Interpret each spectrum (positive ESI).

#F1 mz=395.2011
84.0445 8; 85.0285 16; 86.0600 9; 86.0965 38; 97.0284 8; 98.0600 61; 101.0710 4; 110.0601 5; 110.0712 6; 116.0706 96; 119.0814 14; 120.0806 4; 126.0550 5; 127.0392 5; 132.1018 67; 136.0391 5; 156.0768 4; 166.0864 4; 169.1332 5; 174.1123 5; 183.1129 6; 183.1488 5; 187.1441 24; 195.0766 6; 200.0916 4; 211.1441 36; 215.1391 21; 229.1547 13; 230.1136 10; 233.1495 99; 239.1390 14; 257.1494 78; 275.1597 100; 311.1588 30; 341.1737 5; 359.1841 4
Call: Mass differences fit C6H10O5 to 233.1495, C6H12O6 to 215.1391. Fragments with one fitting formula: 119.0814 C4H11N2O2+, 116.0706 C5H10NO2+, 86.0965 C5H12N+, 86.0600 C4H8NO+, 85.0285 C4H5O2+, 84.0445 C4H6NO+. Ranked ion formulas (unconfirmed): C16H31N2O9+ 0.12. It comes off at 101 s.

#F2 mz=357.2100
83.0604 12 = C4H7N2+; 84.0444 16 = C4H6NO+; 86.0964 26 = C5H12N+; 101.0709 7 = C4H9N2O+; 113.0708 3; 116.0705 100 = C5H10NO2+; 129.0658 17 = C5H9N2O2+; 132.1018 5 = C6H14NO2+; 141.0657 12 = C6H9N2O2+; 143.1178 3; 152.1069 4 = C9H14NO+; 169.1334 10 = C9H17N2O+; 180.1131 2; 181.0972 4; 187.1076 26 = C8H15N2O3+; 196.1443 61 = C10H18N3O+; 197.1284 57 = C10H17N2O2+; 208.1087 3; 209.0918 3; 214.1549 55 = C10H20N3O2+; 224.1394 32 = C11H18N3O2+; 225.1234 7 = C11H17N2O3+; 226.1186 2; 229.1545 5 = C11H21N2O3+; 242.1498 24 = C11H20N3O3+; 339.2027 18 = C16H27N4O4+ loss of H2O; 340.1868 2; 357.2134 2 = C16H29N4O5+ precursor
Call: Ion C16H29N4O5+, likely [M+H]+ of C16H28N4O5; structure open. It comes off at 101 s.

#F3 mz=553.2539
81.0338 5 = C5H5O+; 86.0966 9 = C5H12N+; 116.0706 20 = C5H10NO2+; 120.0807 7 = C8H10N+; 130.0498 5 = C5H8NO3+; 147.0764 16 = C5H11N2O3+; 164.1072 19 = C10H14NO+; 170.0811 10 = C8H12NO3+; 194.0816 8 = C10H12NO3+; 198.0914 23 = C13H12NO+; 210.0918 11 = C14H12NO+; 210.1134 8 = C11H16NO3+; 212.0748 5; 212.1282 6 = C11H18NO3+; 228.1021 26 = C14H14NO2+; 229.1547 20 = C11H21N2O3+; 230.1381 13 = C11H20NO4+; 244.1289 30 = C10H18N3O4+; 246.1131 6 = C14H16NO3+; 264.1227 26 = C14H18NO4+; 295.1436 32 = C18H19N2O2+; 307.1649 100 = C16H23N2O4+; 319.1642 5 = C17H23N2O4+; 323.1389 5; 325.1543 18 = C19H21N2O3+; 337.1763 12 = C17H25N2O5+; 343.1657 14 = C19H23N2O4+; 355.1866 27 = C17H27N2O6+; 373.1972 7 = C17H29N2O7+; 391.1977 9 = C19H27N4O5+; 392.1925 5 = C17H30NO9+; 469.2083 57; 481.2083 5; 499.2195 34 = C25H31N4O7+ loss of 3 H2O; 517.2339 62; 535.2471 14
Call: Tentative composition C25H37N4O10+. This scan alone may not settle the call. It comes off at 99 s.

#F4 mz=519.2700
84.0445 13 = C4H6NO+; 86.0964 19 = C5H12N+; 97.0283 9 = C5H5O2+; 116.0706 100 = C5H10NO2+; 126.0548 10 = C6H8NO2+; 156.0765 10 = C6H10N3O2+; 162.0550 9 = C9H8NO2+; 164.1071 12 = C10H14NO+; 179.0812 18 = C9H11N2O2+; 187.1078 17 = C8H15N2O3+; 192.0654 32 = C10H10NO3+; 197.1284 22 = C10H17N2O2+; 209.0920 16 = C10H13N2O3+; 220.0606 28 = C11H10NO4+; 227.1023 12 = C10H15N2O4+; 228.0857 11 = C10H14NO5+; 229.1544 11 = C11H21N2O3+; 245.1117 11 = C10H17N2O5+; 275.1382 20 = C15H19N2O3+; 292.1648 27 = C15H22N3O3+; 302.1488 11 = C13H22N2O6+•; 305.1487 10; 320.1598 21; 322.1774 21; 323.1579 11; 332.1603 14 = C19H24O5+•; 333.1433 13 = C14H23NO8+•; 340.1871 46 = C16H26N3O5+; 350.1711 66 = C19H26O6+•; 368.1816 38 = C17H26N3O6+; 381.2130 11; 435.2239 36; 465.2342 13 = C22H33N4O7+ loss of 3 H2O; 483.2454 21 = C22H35N4O8+ loss of 2 H2O; 501.2551 18 = C22H37N4O9+ loss of H2O; 519.2653 11 = C22H39N4O10+ precursor
Call: Tentative composition C22H39N4O10+. It comes off at 102 s.
Possible structures for C22H38N4O10 [M+H]+ (probability): 12% CC(C)CC(NC(=O)C(CCC(N)=O)NCC(=O)C(O)C(O)C(O)CO)C(=O)N1CCCC1C(=O)O (in silico); 88% not listed

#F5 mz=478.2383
86.0965 9 = C5H12N+; 116.0706 11 = C5H10NO2+; 126.0550 6 = C6H8NO2+; 138.0549 9 = C7H8NO2+; 157.0972 8 = C7H13N2O2+; 164.1070 5 = C10H14NO+; 167.0816 5 = C8H11N2O2+; 184.0603 5 = C8H10NO4+; 185.0920 8 = C8H13N2O3+; 186.0759 5 = C8H12NO4+; 204.0867 18 = C8H14NO5+; 205.0972 8 = C11H13N2O2+; 212.1284 5 = C11H18NO3+; 217.0974 9 = C12H13N2O2+; 229.1546 42 = C11H21N2O3+; 230.1387 7 = C11H20NO4+; 233.0919 5 = C12H13N2O3+; 235.1076 36 = C12H15N2O3+; 247.1073 7 = C13H15N2O3+; 251.1388 14 = C13H19N2O3+; 263.1021 15; 265.1180 23; 277.1903 8 = C16H25N2O2+; 279.1334 13; 281.1486 5 = C14H21N2O4+; 283.1282 6 = C13H19N2O5+; 293.1125 7; 299.1593 9 = C14H23N2O5+; 316.1862 7 = C14H26N3O5+; 317.1692 6 = C14H25N2O6+; 364.1869 10 = C18H26N3O5+; 394.1963 100 = C19H28N3O6+ loss of CH8O4; 424.2057 24; 442.2178 23 = C20H32N3O8+ loss of 2 H2O; 460.2286 16 = C20H34N3O9+ loss of H2O; 478.2381 6 = C20H36N3O10+ precursor
Call: Tentative composition C20H36N3O10+. It comes off at 99 s.
Possible structures for C20H35N3O10 [M+H]+ (probability): 6% CC(C)CC(NC(=O)C1CCCN1C(=O)C(CO)NCC(=O)C(O)C(O)C(O)CO)C(=O)O (in silico); 4% CCC(C)C(NC(=O)C1CCCN1C(=O)C(CO)NCC(=O)C(O)C(O)C(O)CO)C(=O)O (in silico); 90% not listed

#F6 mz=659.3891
86.0965 29 = C5H12N+; 98.0600 22 = C5H8NO+; 110.0713 20 = C5H8N3+; 126.0549 27 = C6H8NO2+; 156.0769 70 = C6H10N3O2+; 167.1177 7 = C9H15N2O+; 169.1337 8 = C9H17N2O+; 183.1493 36 = C10H19N2O+; 195.1128 19 = C10H15N2O2+; 197.1286 3; 211.1441 23 = C11H19N2O2+; 215.1393 13 = C10H19N2O3+; 237.1355 3; 255.1451 8; 265.1288 3; 266.1861 4; 290.1857 7 = C16H24N3O2+; 294.1809 21 = C15H24N3O3+; 308.1961 8 = C16H26N3O3+; 312.1910 32; 352.1984 21 = C16H26N5O4+; 363.2365 5; 391.2341 9; 405.2493 2; 409.2430 5; 431.2413 4; 449.2506 100; 504.3201 10; 522.3289 3; 546.3037 31 = C26H40N7O6+; 641.3783 7 = C32H49N8O6+ loss of H2O; 659.3878 84 = C32H51N8O7+ precursor
Call: Ion C32H51N8O7+, likely [M+H]+ of C32H50N8O7; structure open. It comes off at 98 s.
Possible structures for C32H50N8O7 [M+H]+ (probability): 8% CC(C)CC(N)C(=O)N1CCCC1C(=O)N1CCCC1C(=O)N1CCCC1C(=O)NC(C(=O)NC(Cc1cnc[nH]1)C(=O)O)C(C)C (in silico); 4% CCC(C)C(N)C(=O)N1CCCC1C(=O)N1CCCC1C(=O)N1CCCC1C(=O)NC(C(=O)NC(Cc1cnc[nH]1)C(=O)O)C(C)C (in silico); 88% not listed

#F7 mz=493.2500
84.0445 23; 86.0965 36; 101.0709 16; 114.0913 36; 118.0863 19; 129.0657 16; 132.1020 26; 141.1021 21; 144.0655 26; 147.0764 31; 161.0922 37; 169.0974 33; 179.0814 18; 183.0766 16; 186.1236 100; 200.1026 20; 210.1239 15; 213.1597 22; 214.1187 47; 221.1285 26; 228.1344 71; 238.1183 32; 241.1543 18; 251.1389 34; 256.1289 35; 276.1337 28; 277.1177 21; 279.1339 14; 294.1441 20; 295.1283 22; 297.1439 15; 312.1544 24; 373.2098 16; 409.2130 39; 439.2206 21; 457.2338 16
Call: Mass differences fit 3 H2O to 439.2206. Fragments with one fitting formula: 144.0655 C6H10NO3+, 129.0657 C5H9N2O2+, 118.0863 C5H12NO2+, 101.0709 C4H9N2O+, 86.0965 C5H12N+, 84.0445 C4H6NO+. It comes off at 98 s.

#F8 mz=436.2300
84.0445 11 = C4H6NO+; 85.0285 3; 86.0965 23 = C5H12N+; 110.0964 3; 126.0551 5 = C6H8NO2+; 127.0389 3; 128.1069 64 = C7H14NO+; 143.0814 2; 144.0655 69 = C6H10NO3+; 152.1069 4 = C9H14NO+; 155.1179 9 = C8H15N2O+; 156.0770 3; 161.0921 100 = C6H13N2O3+; 164.1071 5 = C10H14NO+; 186.0759 6 = C8H12NO4+; 194.1173 6 = C11H16NO2+; 203.1027 6 = C8H15N2O4+; 212.1280 11 = C11H18NO3+; 221.1285 3; 222.0761 4 = C11H12NO4+; 230.1387 10 = C11H20NO4+; 239.1022 4 = C11H15N2O4+; 240.1227 3; 253.1545 21 = C13H21N2O3+; 257.1497 8 = C12H21N2O4+; 266.1493 8; 270.1811 4; 274.1758 26 = C12H24N3O4+; 281.1493 8; 298.1755 7 = C14H24N3O4+; 299.1595 7 = C14H23N2O5+; 316.1863 47 = C14H26N3O5+; 340.1863 2; 352.1868 13 = C17H26N3O5+ loss of CH8O4; 382.1976 7 = C18H28N3O6+ loss of 3 H2O; 400.2082 8 = C18H30N3O7+ loss of 2 H2O
Call: Tentative composition C18H34N3O9+. It comes off at 102 s.

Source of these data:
Source: Zea mays, Bacillus subtilis
Instrument: Q-Exactive
Preparation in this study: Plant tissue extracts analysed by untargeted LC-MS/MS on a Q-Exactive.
Sample: material: seed; time: time point T1
Study: Corn Time Laps II
